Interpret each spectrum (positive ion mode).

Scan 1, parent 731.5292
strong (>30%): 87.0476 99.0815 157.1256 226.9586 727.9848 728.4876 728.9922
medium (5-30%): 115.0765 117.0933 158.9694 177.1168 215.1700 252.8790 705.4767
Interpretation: Fragments with one fitting formula: 115.0765 C6H11O2+, 99.0815 C6H11O+. No formula scored well. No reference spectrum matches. Eluted at 10.2 min.

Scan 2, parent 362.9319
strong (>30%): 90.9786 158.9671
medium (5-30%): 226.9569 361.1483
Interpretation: Probably not a sample metabolite as such: salt cluster ion, C2H9O10SNa6+. Estimated probability 0.97. Eluted at 11.1 min.

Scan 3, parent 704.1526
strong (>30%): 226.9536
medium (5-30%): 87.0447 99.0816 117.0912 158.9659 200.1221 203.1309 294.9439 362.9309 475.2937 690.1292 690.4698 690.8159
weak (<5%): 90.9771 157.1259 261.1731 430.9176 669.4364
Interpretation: Fragments with one fitting formula: 99.0816 C6H11O+, 87.0447 C4H7O2+. No formula scored well. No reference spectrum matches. Eluted at 11.9 min.

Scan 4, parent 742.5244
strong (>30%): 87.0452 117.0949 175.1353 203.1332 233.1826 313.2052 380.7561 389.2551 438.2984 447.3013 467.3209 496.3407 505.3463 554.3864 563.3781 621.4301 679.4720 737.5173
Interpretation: Fragments with one fitting formula: 87.0452 C4H7O2+. No formula scored well. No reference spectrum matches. Eluted at 10.6 min.

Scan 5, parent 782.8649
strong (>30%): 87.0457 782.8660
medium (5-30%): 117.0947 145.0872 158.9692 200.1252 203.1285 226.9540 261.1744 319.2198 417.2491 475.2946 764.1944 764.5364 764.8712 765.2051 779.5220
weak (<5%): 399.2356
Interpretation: Fragments with one fitting formula: 145.0872 C7H13O3+, 87.0457 C4H7O2+. No formula scored well. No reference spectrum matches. Eluted at 11.6 min.

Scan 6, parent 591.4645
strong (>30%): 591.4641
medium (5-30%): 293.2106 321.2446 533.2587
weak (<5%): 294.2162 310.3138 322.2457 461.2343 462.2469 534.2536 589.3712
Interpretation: Best ion formula, uncertain: C36H63O6+. Another ion of the same compound would help confirm this. Eluted at 8.2 min.

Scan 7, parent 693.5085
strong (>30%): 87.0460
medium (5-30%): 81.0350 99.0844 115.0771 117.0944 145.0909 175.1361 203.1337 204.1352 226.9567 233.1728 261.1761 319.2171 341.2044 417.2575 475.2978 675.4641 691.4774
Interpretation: Fragments with one fitting formula: 115.0771 C6H11O2+, 81.0350 C5H5O+. No formula scored well. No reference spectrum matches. Eluted at 9.4 min.

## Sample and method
Source: Mus musculus
Mass spectrometer: maXis
Preparation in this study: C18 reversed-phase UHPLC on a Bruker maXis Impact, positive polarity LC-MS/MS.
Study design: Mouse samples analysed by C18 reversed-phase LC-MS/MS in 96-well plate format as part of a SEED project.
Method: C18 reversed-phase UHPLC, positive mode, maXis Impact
Project: SEED - select analysis files
Keywords: SEED
Repository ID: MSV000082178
